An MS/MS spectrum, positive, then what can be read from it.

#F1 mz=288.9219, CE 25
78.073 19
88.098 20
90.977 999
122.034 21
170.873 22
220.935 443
Reads as inorganic or metal-containing ion. This scan alone may not settle the call. Elutes at 3 s.

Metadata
Species: Homo sapiens
Acquired on: Thermo Q Exactive Orbitrap
Sample metadata: a blank or control run
Sample: material: renal cancer cells; medium: DMEM with 10% fetal bovine serum; genotype: control shRNA (shNC); method: positive ion mode; extract: methanol-chloroform lipid extraction; strain: RCC4
Study: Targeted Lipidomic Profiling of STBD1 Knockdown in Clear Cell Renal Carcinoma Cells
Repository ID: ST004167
